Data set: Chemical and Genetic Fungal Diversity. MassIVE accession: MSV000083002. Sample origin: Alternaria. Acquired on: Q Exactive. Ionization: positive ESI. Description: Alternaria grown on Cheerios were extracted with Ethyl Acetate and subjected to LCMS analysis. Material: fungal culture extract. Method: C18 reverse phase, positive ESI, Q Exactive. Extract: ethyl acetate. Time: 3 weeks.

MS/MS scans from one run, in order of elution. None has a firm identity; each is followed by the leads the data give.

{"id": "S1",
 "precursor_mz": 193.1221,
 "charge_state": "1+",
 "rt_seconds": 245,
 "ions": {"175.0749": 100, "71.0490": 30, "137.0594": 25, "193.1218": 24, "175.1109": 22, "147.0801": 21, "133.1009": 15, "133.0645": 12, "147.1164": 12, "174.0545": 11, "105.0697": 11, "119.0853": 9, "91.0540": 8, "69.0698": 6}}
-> Ion formula C12H17O2+; adduct and structure open.
Annotated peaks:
  69.0698 C5H9+ loss of C7H8O2
  71.0490 C4H7O+ loss of C8H10O
  91.0540 C7H7+ loss of C5H10O2
  105.0697 C8H9+ loss of C4H8O2
  119.0853 C9H11+ loss of C3H6O2
  133.0645 C9H9O+ loss of C3H8O
  133.1009 C10H13+ loss of C2H4O2
  137.0594 C8H9O2+ loss of C4H8
  147.0801 C10H11O+ loss of C2H6O
  147.1164 C11H15+ loss of CH2O2
  175.1109 C12H15O+ loss of H2O
  193.1218 C12H17O2+ (precursor)

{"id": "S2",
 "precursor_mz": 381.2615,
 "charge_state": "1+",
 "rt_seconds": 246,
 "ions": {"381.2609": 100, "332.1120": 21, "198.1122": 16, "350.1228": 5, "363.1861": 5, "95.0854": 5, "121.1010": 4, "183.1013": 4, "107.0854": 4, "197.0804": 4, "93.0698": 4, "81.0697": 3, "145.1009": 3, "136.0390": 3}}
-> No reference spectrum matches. No formula scored well. Fragments with one fitting formula: 145.1009 C11H13+, 107.0854 C8H11+, 95.0854 C7H11+, 93.0698 C7H9+, 81.0697 C6H9+.

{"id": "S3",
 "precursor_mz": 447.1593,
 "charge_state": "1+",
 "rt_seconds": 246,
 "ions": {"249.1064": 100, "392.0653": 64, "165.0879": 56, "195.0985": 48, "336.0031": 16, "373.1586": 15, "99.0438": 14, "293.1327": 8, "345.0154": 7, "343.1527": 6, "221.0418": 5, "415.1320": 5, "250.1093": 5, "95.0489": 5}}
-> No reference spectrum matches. No formula scored well. Mass differences fit C2H2O3 to 373.1586. Fragments with one fitting formula: 99.0438 C5H7O2+.

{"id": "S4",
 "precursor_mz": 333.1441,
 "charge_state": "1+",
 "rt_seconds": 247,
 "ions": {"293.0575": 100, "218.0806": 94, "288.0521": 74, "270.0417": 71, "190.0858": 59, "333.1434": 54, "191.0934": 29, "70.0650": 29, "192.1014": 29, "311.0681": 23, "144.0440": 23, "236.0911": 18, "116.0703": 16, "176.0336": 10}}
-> Probably not a sample metabolite as such: calcium adduct ion, CaC11H25N4O5+.

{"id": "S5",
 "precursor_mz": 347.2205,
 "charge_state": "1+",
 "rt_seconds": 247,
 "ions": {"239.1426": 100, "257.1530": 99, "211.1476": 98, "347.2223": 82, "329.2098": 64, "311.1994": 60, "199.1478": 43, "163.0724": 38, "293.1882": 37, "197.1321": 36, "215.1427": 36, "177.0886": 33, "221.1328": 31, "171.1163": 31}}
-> Ion formula C21H31O4+; adduct and structure open.
Annotated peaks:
  171.1163 C13H15+ loss of C8H16O4
  197.1321 C15H17+ loss of C6H14O4
  199.1478 C15H19+ loss of C6H12O4
  211.1476 C16H19+ loss of C5H12O4
  215.1427 C15H19O+ loss of C6H12O3
  257.1530 C17H21O2+ loss of C4H10O2
  311.1994 C21H27O2+ loss of 2 H2O
  329.2098 C21H29O3+ loss of H2O
  347.2223 C21H31O4+ (precursor)

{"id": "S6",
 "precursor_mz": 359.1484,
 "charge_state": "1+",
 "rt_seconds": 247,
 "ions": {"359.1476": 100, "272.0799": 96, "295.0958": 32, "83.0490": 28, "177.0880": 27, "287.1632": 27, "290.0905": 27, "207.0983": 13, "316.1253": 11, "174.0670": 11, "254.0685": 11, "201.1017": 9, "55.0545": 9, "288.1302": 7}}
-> Ion formula C20H23O6+; adduct and structure open. A better scan would help confirm this.

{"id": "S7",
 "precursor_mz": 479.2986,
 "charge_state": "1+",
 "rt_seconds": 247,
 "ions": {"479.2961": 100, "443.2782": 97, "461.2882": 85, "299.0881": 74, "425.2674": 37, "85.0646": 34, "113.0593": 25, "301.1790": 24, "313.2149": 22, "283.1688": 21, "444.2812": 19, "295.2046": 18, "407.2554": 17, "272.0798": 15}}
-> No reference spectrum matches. No formula scored well. Mass differences fit H2O to 461.2882, 2 H2O to 443.2782, 3 H2O to 425.2674. Fragments with one fitting formula: 113.0593 C6H9O2+, 85.0646 C5H9O+.

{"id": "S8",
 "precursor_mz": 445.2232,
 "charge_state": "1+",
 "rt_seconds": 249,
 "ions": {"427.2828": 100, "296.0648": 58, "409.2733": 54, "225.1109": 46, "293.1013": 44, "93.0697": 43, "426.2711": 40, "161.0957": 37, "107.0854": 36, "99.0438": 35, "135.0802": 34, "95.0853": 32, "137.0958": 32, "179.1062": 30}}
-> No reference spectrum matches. No formula scored well. Fragments with one fitting formula: 137.0958 C9H13O+, 135.0802 C9H11O+, 107.0854 C8H11+, 99.0438 C5H7O2+, 95.0853 C7H11+, 93.0697 C7H9+.

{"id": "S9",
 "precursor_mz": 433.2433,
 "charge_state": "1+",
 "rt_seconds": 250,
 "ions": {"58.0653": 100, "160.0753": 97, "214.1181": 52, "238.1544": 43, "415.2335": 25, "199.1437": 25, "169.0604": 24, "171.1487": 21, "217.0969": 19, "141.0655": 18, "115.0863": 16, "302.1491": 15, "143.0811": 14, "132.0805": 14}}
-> [M+H]+ of C22H32N4O5; a weak lead is CC(C)CC1NC(=O)C(C)N(C)C(=O)CNC(=O)C(C(O)c2ccccc2)N(C)C1=O or something close to it. Class: Carboxylic acids and derivatives.
Annotated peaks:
  58.0653 C3H8N+
  115.0863 C5H11N2O+
  132.0805 C9H10N+
  141.0655 C6H9N2O2+
  143.0811 C6H11N2O2+
  160.0753 C10H10NO+
  169.0604 C7H9N2O3+
  171.1487 C9H19N2O+
  199.1437 C10H19N2O2+
  214.1181 C9H16N3O3+
  217.0969 C12H13N2O2+
  238.1544 C12H20N3O2+ loss of C10H13NO3
  302.1491 C16H20N3O3+ loss of C6H13NO2
  415.2335 C22H31N4O4+ loss of H2O
Possible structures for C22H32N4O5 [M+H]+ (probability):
  CC(C)CC1NC(=O)C(C)N(C)C(=O)CNC(=O)C(C(O)c2ccccc2)N(C)C1=O (0.66)
  not listed (0.34)

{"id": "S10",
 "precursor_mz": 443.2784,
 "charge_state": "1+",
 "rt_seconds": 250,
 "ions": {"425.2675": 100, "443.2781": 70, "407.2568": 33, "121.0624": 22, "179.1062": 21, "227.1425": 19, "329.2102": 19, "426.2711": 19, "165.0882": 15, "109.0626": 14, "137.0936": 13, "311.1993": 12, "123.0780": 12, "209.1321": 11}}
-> Likely formula C27H38O5 ([M+H]+, ion C27H39O5+).
Annotated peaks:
  179.1062 C11H15O2+
  209.1321 C16H17+
  227.1425 C16H19O+
  311.1993 C21H27O2+ loss of C6H12O3
  329.2102 C21H29O3+ loss of C6H10O2
  407.2568 C27H35O3+ loss of 2 H2O
  425.2675 C27H37O4+ loss of H2O
  443.2781 C27H39O5+ (precursor)
Possible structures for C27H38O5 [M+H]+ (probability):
  CC1CCC2(OC1)OC1CC3C4CC=C5CC(=O)CCC5(C)C4CC(=O)C3(C)C1(O)C2C (0.13)
  not listed (0.87)

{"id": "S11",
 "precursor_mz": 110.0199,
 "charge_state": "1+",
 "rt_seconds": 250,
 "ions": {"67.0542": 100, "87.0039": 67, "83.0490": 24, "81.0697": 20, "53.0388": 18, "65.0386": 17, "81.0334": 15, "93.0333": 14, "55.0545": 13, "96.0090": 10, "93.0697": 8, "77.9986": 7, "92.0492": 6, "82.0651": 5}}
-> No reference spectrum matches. No formula scored well. Fragments with one fitting formula: 65.0386 C5H5+.

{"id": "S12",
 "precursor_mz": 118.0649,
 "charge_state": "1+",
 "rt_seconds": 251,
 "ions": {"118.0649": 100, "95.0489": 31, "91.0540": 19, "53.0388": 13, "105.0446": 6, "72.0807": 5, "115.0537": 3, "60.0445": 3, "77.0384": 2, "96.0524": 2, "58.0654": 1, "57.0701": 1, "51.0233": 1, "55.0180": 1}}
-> Ion formula C8H8N+; adduct and structure open.

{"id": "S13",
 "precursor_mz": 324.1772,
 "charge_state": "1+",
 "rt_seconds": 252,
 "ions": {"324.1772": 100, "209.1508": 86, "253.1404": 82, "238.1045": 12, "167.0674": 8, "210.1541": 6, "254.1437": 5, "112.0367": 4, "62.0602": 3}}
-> Likely formula C15H27NO5 ([M+Na]+, ion C15H27NNaO5+).
Annotated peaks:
  112.0367 C3H7NNaO2+
  167.0674 C7H12NaO3+ loss of C8H15NO2
  209.1508 C11H22NaO2+ loss of C4H5NO3
  238.1045 C10H17NNaO4+ loss of C5H10O
  253.1404 C12H22NaO4+ loss of C3H5NO
  324.1772 C15H27NNaO5+ (precursor)
Possible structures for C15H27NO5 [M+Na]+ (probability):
  CC(NC(=O)C(C)C1CCC(CC(O)C(C)C)O1)C(=O)O (in silico) (0.06)
  CCC(O)C(C)C1CCC(C(C)C(=O)NC(C)C(=O)O)O1 (in silico) (0.05)
  not listed (0.89)

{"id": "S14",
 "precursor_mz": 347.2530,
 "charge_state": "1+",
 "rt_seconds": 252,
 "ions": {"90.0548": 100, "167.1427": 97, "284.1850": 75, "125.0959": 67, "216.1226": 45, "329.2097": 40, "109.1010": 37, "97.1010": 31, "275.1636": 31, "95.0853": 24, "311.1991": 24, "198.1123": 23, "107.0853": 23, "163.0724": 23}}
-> Likely formula C17H31NO5 ([M+NH4]+, ion C17H35N2O5+). A better scan would help confirm this.
Annotated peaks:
  90.0548 C3H8NO2+
  95.0853 C7H11+
  97.1010 C7H13+
  107.0853 C8H11+
  109.1010 C8H13+
  125.0959 C8H13O+
  167.1427 C11H19O+ loss of C6H16N2O4
  216.1226 C10H18NO4+ loss of C7H17NO
  284.1850 C15H26NO4+ loss of C2H9NO

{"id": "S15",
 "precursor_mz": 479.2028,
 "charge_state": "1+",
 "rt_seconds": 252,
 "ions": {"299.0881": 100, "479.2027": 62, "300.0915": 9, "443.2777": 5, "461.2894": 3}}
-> Likely formula C26H32O7 ([M+Na]+, ion C26H32NaO7+).
Annotated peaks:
  299.0881 C15H16NaO5+ loss of C11H16O2
  479.2027 C26H32NaO7+ (precursor)

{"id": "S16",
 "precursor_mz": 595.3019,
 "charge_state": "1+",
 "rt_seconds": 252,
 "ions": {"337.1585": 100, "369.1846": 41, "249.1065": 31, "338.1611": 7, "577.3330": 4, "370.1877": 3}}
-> Tentative composition C36H44NaO6+. This ion alone may not settle the call.
Annotated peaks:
  337.1585 C25H21O+
  369.1846 C26H25O2+

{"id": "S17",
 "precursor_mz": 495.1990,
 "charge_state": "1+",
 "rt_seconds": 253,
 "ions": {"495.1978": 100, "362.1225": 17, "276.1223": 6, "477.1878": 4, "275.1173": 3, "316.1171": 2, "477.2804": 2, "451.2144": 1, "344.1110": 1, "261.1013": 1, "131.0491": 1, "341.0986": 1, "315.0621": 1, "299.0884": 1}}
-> Tentative composition C26H32NaO8+. This ion alone may not settle the call.

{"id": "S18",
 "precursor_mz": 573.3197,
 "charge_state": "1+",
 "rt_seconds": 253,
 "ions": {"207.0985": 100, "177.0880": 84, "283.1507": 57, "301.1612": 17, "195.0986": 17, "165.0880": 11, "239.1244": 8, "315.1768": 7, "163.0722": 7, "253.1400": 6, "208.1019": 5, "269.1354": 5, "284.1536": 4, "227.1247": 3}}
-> Tentative composition C36H45O6+. This ion alone may not settle the call. Much of the strong signal is not assigned to this ion.

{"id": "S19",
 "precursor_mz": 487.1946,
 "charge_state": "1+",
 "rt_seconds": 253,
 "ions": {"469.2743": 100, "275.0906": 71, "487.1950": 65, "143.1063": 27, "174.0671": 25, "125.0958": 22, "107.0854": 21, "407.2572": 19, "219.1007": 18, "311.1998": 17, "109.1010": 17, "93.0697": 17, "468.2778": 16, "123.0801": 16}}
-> Ion formula C26H31O9+; adduct and structure open. A better scan would help confirm this.
Annotated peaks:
  93.0697 C7H9+
  107.0854 C8H11+
  109.1010 C8H13+
  123.0801 C8H11O+
  125.0958 C8H13O+
  143.1063 C8H15O2+
  174.0671 C11H10O2+•
  219.1007 C13H15O3+
  275.0906 C15H15O5+
  311.1998 C21H27O2+ loss of C5H4O7
  487.1950 C26H31O9+ (precursor)

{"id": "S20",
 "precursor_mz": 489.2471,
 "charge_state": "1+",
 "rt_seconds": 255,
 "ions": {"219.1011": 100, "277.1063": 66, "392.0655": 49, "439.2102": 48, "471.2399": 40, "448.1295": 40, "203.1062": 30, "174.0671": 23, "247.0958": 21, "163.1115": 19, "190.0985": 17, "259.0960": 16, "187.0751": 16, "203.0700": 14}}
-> Likely formula C25H38O8 ([M+Na]+, ion C25H38NaO8+). A better scan would help confirm this.
Annotated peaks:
  163.1115 C11H15O+
  174.0671 C11H10O2+•
  187.0751 C12H11O2+
  190.0985 C12H14O2+•
  203.0700 C12H11O3+
  203.1062 C13H15O2+
  219.1011 C13H15O3+
  247.0958 C14H15O4+
  259.0960 C15H15O4+
  277.1063 C15H17O5+

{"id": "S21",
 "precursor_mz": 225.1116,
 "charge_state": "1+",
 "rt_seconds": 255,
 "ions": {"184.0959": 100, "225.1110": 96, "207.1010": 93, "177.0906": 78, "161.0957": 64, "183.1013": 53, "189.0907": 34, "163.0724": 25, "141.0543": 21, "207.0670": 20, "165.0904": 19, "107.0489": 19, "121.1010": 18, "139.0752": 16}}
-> Ion formula C12H17O4+; adduct and structure open. A better scan would help confirm this.
Annotated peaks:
  107.0489 C7H7O+ loss of C5H10O3
  139.0752 C8H11O2+ loss of C4H6O2
  141.0543 C7H9O3+ loss of C5H8O
  161.0957 C11H13O+ loss of CH2O2 + H2O
  165.0904 C10H13O2+ loss of C2H4O2
  177.0906 C11H13O2+ loss of CH4O2
  183.1013 C10H15O3+ loss of C2H2O
  189.0907 C12H13O2+ loss of 2 H2O
  207.1010 C12H15O3+ loss of H2O
  225.1110 C12H17O4+ (precursor)

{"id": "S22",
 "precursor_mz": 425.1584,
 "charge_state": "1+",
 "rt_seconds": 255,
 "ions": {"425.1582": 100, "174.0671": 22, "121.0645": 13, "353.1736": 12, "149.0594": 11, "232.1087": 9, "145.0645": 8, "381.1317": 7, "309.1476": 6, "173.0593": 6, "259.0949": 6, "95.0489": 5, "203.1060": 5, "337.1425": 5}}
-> Likely formula C24H24O7 ([M+H]+, ion C24H25O7+).
Annotated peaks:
  95.0489 C6H7O+
  121.0645 C8H9O+
  145.0645 C10H9O+
  149.0594 C9H9O2+
  173.0593 C11H9O2+
  174.0671 C11H10O2+•
  203.1060 C13H15O2+
  232.1087 C14H16O3+•
  309.1476 C20H21O3+ loss of C4H4O4
  337.1425 C21H21O4+ loss of C3H4O3
  353.1736 C22H25O4+ loss of C2O3
  381.1317 C22H21O6+ loss of C2H4O
  425.1582 C24H25O7+ (precursor)

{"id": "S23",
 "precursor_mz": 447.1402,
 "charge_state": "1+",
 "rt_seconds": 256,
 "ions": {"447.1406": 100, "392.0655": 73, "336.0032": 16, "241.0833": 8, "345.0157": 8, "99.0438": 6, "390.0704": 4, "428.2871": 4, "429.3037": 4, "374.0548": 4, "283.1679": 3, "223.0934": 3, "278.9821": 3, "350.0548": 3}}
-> Ion formula C24H24NaO7+; adduct and structure open. This ion alone may not settle the call.

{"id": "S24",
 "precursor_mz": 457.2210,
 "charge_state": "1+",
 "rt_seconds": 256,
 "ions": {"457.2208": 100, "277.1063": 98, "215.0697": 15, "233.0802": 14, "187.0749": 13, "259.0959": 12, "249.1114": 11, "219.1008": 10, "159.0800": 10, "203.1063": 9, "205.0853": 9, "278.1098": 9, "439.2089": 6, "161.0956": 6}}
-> Ion formula C26H33O7+; adduct and structure open. A better scan would help confirm this.
Annotated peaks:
  159.0800 C11H11O+
  161.0956 C11H13O+
  187.0749 C12H11O2+
  203.1063 C13H15O2+
  205.0853 C12H13O3+
  215.0697 C13H11O3+
  219.1008 C13H15O3+
  233.0802 C13H13O4+
  249.1114 C14H17O4+
  259.0959 C15H15O4+ loss of C11H18O3
  277.1063 C15H17O5+ loss of C11H16O2
  457.2208 C26H33O7+ (precursor)

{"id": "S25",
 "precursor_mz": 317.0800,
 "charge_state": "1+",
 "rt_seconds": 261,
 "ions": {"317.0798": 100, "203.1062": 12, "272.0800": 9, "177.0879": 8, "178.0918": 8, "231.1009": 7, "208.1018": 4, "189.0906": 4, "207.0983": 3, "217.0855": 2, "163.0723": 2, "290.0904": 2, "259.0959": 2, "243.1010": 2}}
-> Tentative composition C20H13O4+. This ion alone may not settle the call.

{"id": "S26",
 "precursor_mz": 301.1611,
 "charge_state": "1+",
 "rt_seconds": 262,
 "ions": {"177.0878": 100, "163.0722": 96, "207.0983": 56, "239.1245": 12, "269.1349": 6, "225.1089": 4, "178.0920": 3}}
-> Likely formula C11H20N6O4 ([M+H]+, ion C11H21N6O4+).
Annotated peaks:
  163.0722 C6H7N6+ loss of C5H14O4
  207.0983 C8H11N6O+ loss of C3H10O3
  239.1245 C9H15N6O2+ loss of C2H6O2
  269.1349 C10H17N6O3+ loss of CH4O
Possible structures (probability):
  COCNc1nc(N(CO)COC)nc(N(CO)COC)n1 as [M+H-H2O]+ (0.18)
  COCNc1nc(NC(C)=O)nc(N(COC)COC)n1 as [M+H]+ (0.07)
  COCN(CO)c1nc(NCO)nc(N(COC)COC)n1 as [M+H-H2O]+ (0.06)
  COCNc1nc(N(C)COC)nc(N(C=O)COC)n1 as [M+H]+ (0.04)
  not listed (0.65)

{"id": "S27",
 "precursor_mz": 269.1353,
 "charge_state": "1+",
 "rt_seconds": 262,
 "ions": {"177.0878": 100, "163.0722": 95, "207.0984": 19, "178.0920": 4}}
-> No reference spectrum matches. Tentative formulas, best first: C12H22NaO5+ (score 0.08, explains 84%).

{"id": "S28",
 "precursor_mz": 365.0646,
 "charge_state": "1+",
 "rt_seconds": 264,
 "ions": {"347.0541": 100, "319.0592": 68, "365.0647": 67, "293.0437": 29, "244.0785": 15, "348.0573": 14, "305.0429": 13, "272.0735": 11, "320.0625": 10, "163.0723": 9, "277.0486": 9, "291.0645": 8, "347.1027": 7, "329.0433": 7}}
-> Ion formula C20H13O7+; adduct and structure open. A better scan would help confirm this.
Annotated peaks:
  277.0486 C17H9O4+ loss of C3H4O3
  291.0645 C18H11O4+ loss of C2H2O3
  293.0437 C17H9O5+ loss of C3H4O2
  319.0592 C19H11O5+ loss of CH2O2
  347.0541 C20H11O6+ loss of H2O
  365.0647 C20H13O7+ (precursor)

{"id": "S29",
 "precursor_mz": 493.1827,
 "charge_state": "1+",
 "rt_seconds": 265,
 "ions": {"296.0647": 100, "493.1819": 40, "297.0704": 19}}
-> Likely formula C26H30O8 ([M+Na]+, ion C26H30NaO8+). This ion alone may not settle the call.
Annotated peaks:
  296.0647 C15H13NaO5+•
  493.1819 C26H30NaO8+ (precursor)
